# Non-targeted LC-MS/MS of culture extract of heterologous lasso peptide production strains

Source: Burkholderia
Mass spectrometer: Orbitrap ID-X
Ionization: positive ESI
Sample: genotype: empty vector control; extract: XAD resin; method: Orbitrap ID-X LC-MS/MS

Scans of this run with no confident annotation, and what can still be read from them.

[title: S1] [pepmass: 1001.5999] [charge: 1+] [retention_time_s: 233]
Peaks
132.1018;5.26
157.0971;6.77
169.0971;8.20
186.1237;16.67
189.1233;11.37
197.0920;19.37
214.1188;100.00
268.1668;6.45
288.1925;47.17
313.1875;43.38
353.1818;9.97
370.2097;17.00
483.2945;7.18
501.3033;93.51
Possibly a dimer of the ion at 501.3033. Fragments with one fitting formula: 169.0971 C8H13N2O2+, 157.0971 C7H13N2O2+, 132.1018 C6H14NO2+.

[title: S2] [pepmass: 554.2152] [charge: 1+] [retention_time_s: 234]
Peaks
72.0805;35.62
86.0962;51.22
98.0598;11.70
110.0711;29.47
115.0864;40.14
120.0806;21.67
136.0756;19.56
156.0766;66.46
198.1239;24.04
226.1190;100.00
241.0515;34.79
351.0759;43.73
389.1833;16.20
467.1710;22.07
Fragments with one fitting formula: 156.0766 C6H10N3O2+, 136.0756 C8H10NO+, 120.0806 C8H10N+, 115.0864 C5H11N2O+, 110.0711 C5H8N3+, 98.0598 C5H8NO+, 86.0962 C5H12N+, 72.0805 C4H10N+. Possible markers: 136.0756 (tyrosine immonium), 120.0806 (phenylalanine immonium), 110.0711 (histidine immonium).

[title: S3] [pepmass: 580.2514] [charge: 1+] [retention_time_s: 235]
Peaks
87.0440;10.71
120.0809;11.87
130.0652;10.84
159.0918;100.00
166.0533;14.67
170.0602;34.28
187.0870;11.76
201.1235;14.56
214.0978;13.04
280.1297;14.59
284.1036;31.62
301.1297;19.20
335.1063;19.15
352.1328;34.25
Fragments with one fitting formula: 159.0918 C10H11N2+, 130.0652 C9H8N+, 120.0809 C8H10N+, 87.0440 C4H7O2+. Possible markers: 159.0918 (tryptophan immonium).
